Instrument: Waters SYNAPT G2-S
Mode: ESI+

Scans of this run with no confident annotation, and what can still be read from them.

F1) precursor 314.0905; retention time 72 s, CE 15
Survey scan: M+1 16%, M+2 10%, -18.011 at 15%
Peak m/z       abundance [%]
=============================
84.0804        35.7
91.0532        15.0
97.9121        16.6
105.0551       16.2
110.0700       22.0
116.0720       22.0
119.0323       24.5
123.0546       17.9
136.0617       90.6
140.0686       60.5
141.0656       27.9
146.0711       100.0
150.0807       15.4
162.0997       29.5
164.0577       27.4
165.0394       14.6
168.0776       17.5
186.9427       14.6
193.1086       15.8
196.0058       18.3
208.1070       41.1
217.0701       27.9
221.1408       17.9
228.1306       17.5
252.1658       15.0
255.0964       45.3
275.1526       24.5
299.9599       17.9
Formula candidates: C11H16N5O4S+ 0.50. Top candidate: [M+H]+ of C11H15N5O4S. Under C11H16N5O4S+: assigned ions: 208.1070 C10H14N3O2+, 196.0058 C8H6NO3S+, 193.1086 C9H13N4O+, 146.0711 C8H8N3+, 141.0656 C6H9N2O2+, 136.0617 C5H6N5+, 123.0546 C6H7N2O+, 105.0551 C4H9O3+, 91.0532 C7H7+, 84.0804 C5H10N+. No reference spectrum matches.

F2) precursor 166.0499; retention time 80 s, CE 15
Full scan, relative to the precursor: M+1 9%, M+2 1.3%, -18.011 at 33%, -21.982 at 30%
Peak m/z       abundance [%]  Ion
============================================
80.0503        3.5
94.0635        2.2
95.0617        10.8
103.0559       7.7
107.0499       2.0
108.0452       23.3           C6H6NO+ loss of C2H2O2
109.0174       3.8
110.0141       4.4
111.0435       2.9
111.0619       2.4
114.0541       2.4
118.0602       2.2
124.0379       6.4
124.0421       5.5
125.0705       6.7
125.1059       3.6
127.0926       2.2
136.0600       3.2
148.1231       3.8
149.0186       4.6
150.1786       4.1
152.0341       100.0          C7H6NO3+ loss of CH2
152.0741       2.8
166.0490       8.5            C8H8NO3+ (precursor)
Best ion formula, uncertain: C8H8NO3+. A better scan would help confirm this. (p = 0.81).
Structure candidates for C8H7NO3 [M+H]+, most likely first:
  methyl 6-formylpyridine-2-carboxylate, COC(=O)c1cccc(C=O)n1, p=11%
  4-methoxyfuro[3,2-c]pyridin-3-one, COc1nccc2c1C(=O)CO2, p=9%
  5-acetyl-6-iminocyclohex-2-ene-1,4-dione, CC(=O)C1C(=N)C(=O)C=CC1=O, p=4%
  none of these, p=76%

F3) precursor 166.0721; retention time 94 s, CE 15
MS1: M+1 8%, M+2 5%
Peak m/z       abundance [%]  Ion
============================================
81.0447        17.1           C4H5N2+ loss of C2H3N3O
81.0516        9.1
82.0640        6.1
94.0432        17.5
95.0442        6.3
109.0493       5.9
110.0359       8.4
111.0096       11.5
113.0376       9.6
120.0439       7.5
120.0700       5.9
121.0786       8.9
122.0328       16.6
123.0440       6.1
124.0752       11.8           C5H8N4+•
125.0473       8.4
125.0742       7.7
126.0536       17.8           C4H6N4O+•
131.0623       12.4
133.0542       6.1
134.0434       9.4
135.0307       100.0          C5H3N4O+ loss of CH5N
137.0408       9.6
141.0443       6.3
149.0457       94.1           C6H5N4O+ loss of NH3
150.0421       19.6
150.0489       7.5
166.0718       82.7           C6H8N5O+ (precursor)
Likely formula C6H7N5O ([M+H]+, ion C6H8N5O+). (p = 0.82).
Structure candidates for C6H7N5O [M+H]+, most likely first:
  1-Methylguanine, Cn1c(N)nc2nc[nH]c2c1=O, p=30%
  Cn1c(=O)[nH]c2[nH]cnc2c1=N, p=14%
  6-(aminomethyl)-1,7-dihydropurin-2-one, NCc1[nH]c(=O)nc2nc[nH]c12, p=4%
  none of these, p=52%

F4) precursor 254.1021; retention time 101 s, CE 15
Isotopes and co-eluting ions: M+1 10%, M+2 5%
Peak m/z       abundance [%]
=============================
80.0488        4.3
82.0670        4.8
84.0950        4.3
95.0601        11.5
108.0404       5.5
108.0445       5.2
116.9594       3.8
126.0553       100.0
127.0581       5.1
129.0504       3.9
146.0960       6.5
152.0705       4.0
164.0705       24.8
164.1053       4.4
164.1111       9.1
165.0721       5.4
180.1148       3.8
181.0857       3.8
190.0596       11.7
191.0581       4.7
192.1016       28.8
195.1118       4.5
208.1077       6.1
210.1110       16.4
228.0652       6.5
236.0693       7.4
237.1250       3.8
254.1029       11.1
Formula candidates: C12H16NO5+ 0.55. Under C12H16NO5+: fragments: 210.1110 C11H16NO3+, 192.1016 C11H14NO2+, 164.0705 C9H10NO2+, 146.0960 C10H12N+, 126.0553 C6H8NO2+, 108.0445 C6H6NO+, 80.0488 C5H6N+. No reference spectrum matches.

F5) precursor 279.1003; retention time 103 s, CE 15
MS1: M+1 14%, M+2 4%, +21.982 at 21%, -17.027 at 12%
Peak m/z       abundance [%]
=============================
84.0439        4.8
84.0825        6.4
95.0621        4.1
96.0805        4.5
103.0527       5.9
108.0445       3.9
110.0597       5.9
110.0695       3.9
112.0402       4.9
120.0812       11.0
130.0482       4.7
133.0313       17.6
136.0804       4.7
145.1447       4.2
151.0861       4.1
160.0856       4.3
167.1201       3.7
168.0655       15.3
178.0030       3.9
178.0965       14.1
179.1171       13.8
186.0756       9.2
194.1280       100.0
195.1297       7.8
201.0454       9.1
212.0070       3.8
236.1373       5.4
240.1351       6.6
Best ion formula, uncertain: C10H19N2O5S+. This spectrum alone may not be enough to confirm it.

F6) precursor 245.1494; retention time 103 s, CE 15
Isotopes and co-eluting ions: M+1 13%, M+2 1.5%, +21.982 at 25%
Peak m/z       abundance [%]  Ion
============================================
68.0484        9.9            C4H6N+
72.0804        20.9           C4H10N+
74.0071        13.4
84.0450        24.6           C4H6NO+
85.0274        12.2           C4H5O2+
86.0596        46.2           C4H8NO+
86.0963        11.0           C5H12N+
91.0550        16.7           C7H7+
102.0365       14.0
110.0965       25.4           C7H12N+
118.0864       13.6           C5H12NO2+
119.0485       16.0           C8H7O+
130.0503       11.5           C5H8NO3+
132.0646       61.7           C5H10NO3+
133.0682       10.9
137.1068       8.0            C8H13N2+
138.0881       22.3
144.0459       9.4
146.0598       7.8            C9H8NO+ loss of C2H13NO3
147.0448       9.4
156.1018       35.0           C8H14NO2+ loss of C3H7NO2
159.0691       17.8
172.0761       9.1
184.0964       100.0          C9H14NO3+ loss of C2H7NO
200.0710       16.9
202.0862       53.7
230.0983       9.0
230.1048       7.8
Likely formula C11H20N2O4 ([M+H]+, ion C11H21N2O4+). Class: Carboxylic acids and derivatives. A better scan would help confirm this. (p = 0.79).
Structure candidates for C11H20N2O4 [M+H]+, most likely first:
  isoleucyl-hydroxyproline, CCC(C)C(N)C(=O)N1CC(O)CC1C(=O)O, p=15%
  CC(C)CC(N)C(=O)N1CC(O)CC1C(=O)O, p=9%
  hydroxyprolyl-l-leucine, CC(C)CC(NC(=O)C1CC(O)CN1)C(=O)O, p=3%
  none of these, p=73%

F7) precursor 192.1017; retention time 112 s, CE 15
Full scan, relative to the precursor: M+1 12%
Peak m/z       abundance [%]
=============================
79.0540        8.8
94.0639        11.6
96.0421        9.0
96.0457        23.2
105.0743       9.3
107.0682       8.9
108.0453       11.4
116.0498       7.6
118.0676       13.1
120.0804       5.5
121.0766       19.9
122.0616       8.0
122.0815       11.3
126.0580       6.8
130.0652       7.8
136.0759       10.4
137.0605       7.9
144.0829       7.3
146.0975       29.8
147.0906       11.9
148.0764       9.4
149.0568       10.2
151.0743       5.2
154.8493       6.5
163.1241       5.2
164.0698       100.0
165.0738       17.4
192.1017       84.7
Ion formula C11H14NO2+; adduct and structure open.

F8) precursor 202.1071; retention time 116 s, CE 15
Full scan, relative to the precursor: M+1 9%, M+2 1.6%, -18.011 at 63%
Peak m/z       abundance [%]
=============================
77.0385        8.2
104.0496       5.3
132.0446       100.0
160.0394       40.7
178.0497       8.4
Formula: undetermined. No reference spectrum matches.

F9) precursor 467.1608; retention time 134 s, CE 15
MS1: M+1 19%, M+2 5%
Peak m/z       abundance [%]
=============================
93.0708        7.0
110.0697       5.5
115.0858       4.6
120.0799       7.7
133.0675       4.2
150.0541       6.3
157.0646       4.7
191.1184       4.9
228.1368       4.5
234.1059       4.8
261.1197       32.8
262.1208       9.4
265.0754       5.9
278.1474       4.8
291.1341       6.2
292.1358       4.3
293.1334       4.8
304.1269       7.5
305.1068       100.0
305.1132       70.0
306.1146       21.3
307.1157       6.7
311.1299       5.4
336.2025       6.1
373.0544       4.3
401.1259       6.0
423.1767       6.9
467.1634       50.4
Low-mass fragments fit 120.0799 C8H10N+, 93.0708 C7H9+. Formula: undetermined. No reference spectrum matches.

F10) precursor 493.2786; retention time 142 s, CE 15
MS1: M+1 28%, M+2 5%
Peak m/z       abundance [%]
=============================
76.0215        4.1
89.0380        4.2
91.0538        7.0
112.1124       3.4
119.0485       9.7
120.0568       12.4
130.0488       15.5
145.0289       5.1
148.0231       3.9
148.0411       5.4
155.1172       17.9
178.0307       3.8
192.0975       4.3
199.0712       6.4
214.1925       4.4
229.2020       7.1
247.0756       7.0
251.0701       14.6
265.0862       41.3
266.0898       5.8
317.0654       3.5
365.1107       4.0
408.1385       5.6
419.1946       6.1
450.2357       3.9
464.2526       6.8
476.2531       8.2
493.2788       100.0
Neutral losses: NH3 to 476.2531. Formula candidates: C28H37N4O4+ 0.58. Top candidate: [M+H]+ of C28H36N4O4. Under C28H37N4O4+: main product ions: 476.2531 C28H34N3O4+, 464.2526 C27H34N3O4+, 450.2357 C26H32N3O4+, 419.1946 C25H27N2O4+, 265.0862 C17H13O3+, 251.0701 C16H11O3+, 247.0756 C17H11O2+, 229.2020 C11H25N4O+, 199.0712 C8H11N2O4+, 192.0975 C6H14N3O4+, 155.1172 C8H15N2O+, 145.0289 C9H5O2+, 130.0488 C5H8NO3+, 119.0485 C8H7O+, 112.1124 C7H14N+, 91.0538 C7H7+, 89.0380 C7H5+. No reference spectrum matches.

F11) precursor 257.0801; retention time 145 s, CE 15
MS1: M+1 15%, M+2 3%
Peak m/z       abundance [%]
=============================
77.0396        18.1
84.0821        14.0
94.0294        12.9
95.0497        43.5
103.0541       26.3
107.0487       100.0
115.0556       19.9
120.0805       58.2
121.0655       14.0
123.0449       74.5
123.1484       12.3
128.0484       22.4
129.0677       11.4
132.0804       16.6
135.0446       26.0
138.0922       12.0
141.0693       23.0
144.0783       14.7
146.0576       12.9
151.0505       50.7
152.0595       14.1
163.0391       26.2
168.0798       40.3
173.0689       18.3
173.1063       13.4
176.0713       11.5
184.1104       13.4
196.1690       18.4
Low-mass fragments fit 141.0693 C11H9+, 138.0922 C8H12NO+, 123.0449 C7H7O2+, 121.0655 C8H9O+, 120.0805 C8H10N+, 103.0541 C8H7+, 95.0497 C6H7O+, 94.0294 C5H4NO+. Often a marker: 120.0805 (phenylalanine immonium); isomers are possible. Formula: undetermined. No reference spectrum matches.

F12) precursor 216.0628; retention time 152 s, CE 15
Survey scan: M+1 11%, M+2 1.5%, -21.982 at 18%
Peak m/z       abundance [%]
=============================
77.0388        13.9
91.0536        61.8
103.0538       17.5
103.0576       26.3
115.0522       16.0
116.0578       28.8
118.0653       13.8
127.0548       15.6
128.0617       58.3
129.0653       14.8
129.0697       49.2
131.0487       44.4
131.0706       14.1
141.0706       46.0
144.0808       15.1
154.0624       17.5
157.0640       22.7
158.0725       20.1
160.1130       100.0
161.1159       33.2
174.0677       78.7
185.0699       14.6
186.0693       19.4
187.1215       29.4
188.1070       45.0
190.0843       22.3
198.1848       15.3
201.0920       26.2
Low-mass fragments fit 144.0808 C10H10N+, 141.0706 C11H9+, 118.0653 C8H8N+, 103.0538 C8H7+, 91.0536 C7H7+, 77.0388 C6H5+. Often a marker: 91.0536 (benzyl or tropylium); isomers are possible. Formula: undetermined. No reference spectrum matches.

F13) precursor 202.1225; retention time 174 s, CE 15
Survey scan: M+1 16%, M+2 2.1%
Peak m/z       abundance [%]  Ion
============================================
103.0534       2.0
105.0736       6.6
115.0559       3.1
118.0635       2.1
128.0617       2.5
130.0649       9.2            C9H8N+ loss of C4H8O
131.0724       12.6           C9H9N+•
144.0809       4.4            C10H10N+ loss of C3H6O
145.0878       14.8           C10H11N+•
146.0968       7.6            C10H12N+ loss of C3H4O
148.0756       5.3            C9H10NO+ loss of C4H6
159.0681       11.5           C10H9NO+•
173.0837       3.8
174.0916       100.0          C11H12NO+ loss of C2H4
175.0945       16.9
202.1221       18.3           C13H16NO+ (precursor)
Likely formula C13H15NO ([M+H]+, ion C13H16NO+). (p = 0.90).
Structure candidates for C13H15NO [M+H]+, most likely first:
  6-ethoxy-2,4-dimethylquinoline, CCOc1ccc2nc(C)cc(C)c2c1, p=39%
  none of these, p=61%

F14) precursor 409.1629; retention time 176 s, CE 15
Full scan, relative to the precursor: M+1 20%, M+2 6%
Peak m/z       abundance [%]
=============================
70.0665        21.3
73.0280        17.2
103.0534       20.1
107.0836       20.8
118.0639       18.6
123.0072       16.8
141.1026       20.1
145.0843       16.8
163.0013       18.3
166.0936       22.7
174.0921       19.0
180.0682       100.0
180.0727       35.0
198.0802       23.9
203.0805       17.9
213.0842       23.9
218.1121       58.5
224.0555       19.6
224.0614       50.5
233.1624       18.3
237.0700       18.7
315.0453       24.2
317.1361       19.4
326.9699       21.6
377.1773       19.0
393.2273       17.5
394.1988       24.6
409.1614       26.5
Low-mass fragments fit 141.1026 C7H13N2O+, 103.0534 C8H7+, 73.0280 C3H5O2+. Formula: undetermined. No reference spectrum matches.

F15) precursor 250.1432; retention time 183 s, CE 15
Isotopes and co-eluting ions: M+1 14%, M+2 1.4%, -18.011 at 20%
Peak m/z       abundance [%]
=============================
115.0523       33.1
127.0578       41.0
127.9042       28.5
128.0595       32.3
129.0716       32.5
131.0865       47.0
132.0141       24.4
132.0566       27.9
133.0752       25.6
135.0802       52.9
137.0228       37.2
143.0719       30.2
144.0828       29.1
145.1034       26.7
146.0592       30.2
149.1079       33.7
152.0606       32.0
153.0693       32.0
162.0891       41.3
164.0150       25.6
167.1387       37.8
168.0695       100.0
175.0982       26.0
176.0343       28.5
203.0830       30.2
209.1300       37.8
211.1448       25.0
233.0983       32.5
Best ion formula, uncertain: C14H20NO3+. Some main peaks are unassigned, so the spectrum may be mixed.

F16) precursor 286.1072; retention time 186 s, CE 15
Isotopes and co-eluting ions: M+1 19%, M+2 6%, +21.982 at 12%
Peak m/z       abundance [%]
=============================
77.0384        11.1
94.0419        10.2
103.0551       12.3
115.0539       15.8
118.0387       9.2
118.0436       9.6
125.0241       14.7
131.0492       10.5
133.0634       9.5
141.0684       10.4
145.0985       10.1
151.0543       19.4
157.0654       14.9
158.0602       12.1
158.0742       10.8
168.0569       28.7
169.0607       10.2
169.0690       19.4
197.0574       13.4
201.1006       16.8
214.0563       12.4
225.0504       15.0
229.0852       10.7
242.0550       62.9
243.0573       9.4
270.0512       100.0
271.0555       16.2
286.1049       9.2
Neutral losses: C5H7NO3 to 157.0654. Low-mass fragments fit 125.0241 C6H5O3+, 115.0539 C9H7+, 103.0551 C8H7+, 77.0384 C6H5+. Formula: undetermined. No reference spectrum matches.

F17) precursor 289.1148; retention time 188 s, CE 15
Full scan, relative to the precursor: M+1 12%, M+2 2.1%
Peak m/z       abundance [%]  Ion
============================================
92.0557        3.0
97.0210        2.5
104.0504       1.9            C7H6N+
105.0710       2.9
106.0259       2.6            C4H5NNaO+
115.0787       2.0
120.0835       3.7
124.9960       2.3            C2H2N2NaO3+
127.0379       2.0            C6H7O3+
130.0634       3.0            C7H9NNa+
134.0959       2.7            C9H12N+
164.1768       3.0
168.8901       2.3
178.0365       1.9
181.0656       2.3
188.9101       2.8
191.0323       2.0            C8H8NaO4+ loss of C5H10N2
201.0995       46.0           C10H14N2NaO+ loss of C3H4O3
202.0840       7.8            C10H13NNaO2+ loss of C3H5NO2
203.0897       2.9
231.9186       2.1
236.1693       2.6
243.0784       4.2
247.1018       5.2
248.1116       2.1
252.0235       2.3
271.0961       2.6
289.1145       100.0          C13H18N2NaO4+ (precursor)
Best ion formula, uncertain: C13H18N2NaO4+. (p = 0.57)

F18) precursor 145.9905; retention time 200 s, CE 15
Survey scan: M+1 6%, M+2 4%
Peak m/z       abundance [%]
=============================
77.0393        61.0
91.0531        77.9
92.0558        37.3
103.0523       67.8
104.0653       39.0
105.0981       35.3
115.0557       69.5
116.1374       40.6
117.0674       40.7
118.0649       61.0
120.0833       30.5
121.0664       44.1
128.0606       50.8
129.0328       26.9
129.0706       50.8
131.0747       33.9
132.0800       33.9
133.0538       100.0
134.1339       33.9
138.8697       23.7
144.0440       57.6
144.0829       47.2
Formula: undetermined. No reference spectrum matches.

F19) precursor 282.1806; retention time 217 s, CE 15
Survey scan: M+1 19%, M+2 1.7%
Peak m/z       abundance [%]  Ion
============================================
83.0593        16.4           C4H7N2+
88.0692        3.5
93.0442        11.1           C5H5N2+
95.0593        5.3            C5H7N2+
97.0653        4.1            C6H9O+
98.9745        5.0
107.0724       4.3
109.9798       3.5
110.0717       100.0          C5H8N3+
111.0759       4.6
126.9829       9.4
127.9944       5.5
150.9859       3.9
153.0208       3.5
153.0704       5.0            C12H9+
154.0312       4.2
155.9879       3.7
156.0778       27.9
156.9773       6.0
168.9948       5.2
169.0655       4.4
174.9787       4.3
174.9866       6.1
198.1865       4.5
223.0041       4.3
224.0213       3.6
225.0230       4.5
242.0581       7.3
Tentatively 3-(1H-imidazol-5-yl)-2-(octanoylamino)propanoic acid, CCCCCCCC(=O)NC(Cc1cnc[nH]1)C(=O)O or a related isomer (C14H23N3O3, [M+H]+). Class: Carboxylic acids and derivatives. (p = 0.58).
Structure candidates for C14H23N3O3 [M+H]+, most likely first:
  3-(1H-imidazol-5-yl)-2-(octanoylamino)propanoic acid, CCCCCCCC(=O)NC(Cc1cnc[nH]1)C(=O)O, p=15%
  His-C8:0, CCCCCCCC(=O)NC(Cc1ncc[nH]1)C(=O)O, p=7%
  none of these, p=78%
